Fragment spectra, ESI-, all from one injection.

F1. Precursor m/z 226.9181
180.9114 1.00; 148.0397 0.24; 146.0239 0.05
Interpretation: Likely inorganic or metal-containing ion. Energy setting: 35.

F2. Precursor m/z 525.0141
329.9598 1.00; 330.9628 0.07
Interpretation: Likely inorganic or metal-containing ion. Energy setting: 35.

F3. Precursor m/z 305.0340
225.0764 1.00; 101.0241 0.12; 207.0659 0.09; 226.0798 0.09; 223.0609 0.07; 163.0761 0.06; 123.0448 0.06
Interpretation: Neutral losses: SO3 to 225.0764. Main product ions: 225.0764 C11H13O5-, 223.0609 C11H11O5-, 207.0659 C11H11O4-, 163.0761 C10H11O2-, 123.0448 C7H7O2-, 101.0241 C4H5O3-. [M-H]- of C11H14O8S; a weak lead is 4-hydroxy-5-(4-hydroxy-3-sulfooxyphenyl)pentanoic acid, O=C(O)CCC(O)Cc1ccc(O)c(OS(=O)(=O)O)c1 or something close to it. Class: Fatty Acyls. Energy setting: 35.
Possible structures for C11H14O8S [M-H]- (probability): 4-Hydroxy-5-(3',4'-dihydroxyphenyl)-valeric acid 4'-sulfate, O=C(O)CCC(O)Cc1ccc(OS(=O)(=O)O)c(O)c1, p=0.09; 4-hydroxy-5-(4-hydroxy-3-sulfooxyphenyl)pentanoic acid, O=C(O)CCC(O)Cc1ccc(O)c(OS(=O)(=O)O)c1, p=0.07; something else, p=0.84

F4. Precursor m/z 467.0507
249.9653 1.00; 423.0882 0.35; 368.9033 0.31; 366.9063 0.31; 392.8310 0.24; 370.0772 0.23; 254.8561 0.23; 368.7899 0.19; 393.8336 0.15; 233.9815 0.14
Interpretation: Likely inorganic or metal-containing ion. Energy setting: 35.

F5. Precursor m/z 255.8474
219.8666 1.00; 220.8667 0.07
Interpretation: Likely inorganic or metal-containing ion. Energy setting: 35.

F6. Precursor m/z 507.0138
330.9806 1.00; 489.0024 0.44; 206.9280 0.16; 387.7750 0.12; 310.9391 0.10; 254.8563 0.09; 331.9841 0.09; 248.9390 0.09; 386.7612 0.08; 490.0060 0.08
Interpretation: Likely inorganic or metal-containing ion. Energy setting: 35.

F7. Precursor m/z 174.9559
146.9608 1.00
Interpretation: Likely inorganic or metal-containing ion. Energy setting: 35.

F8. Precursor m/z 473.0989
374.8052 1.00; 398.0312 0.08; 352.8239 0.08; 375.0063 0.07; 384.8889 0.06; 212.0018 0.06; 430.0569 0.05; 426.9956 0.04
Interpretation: Likely inorganic or metal-containing ion. Energy setting: 35.
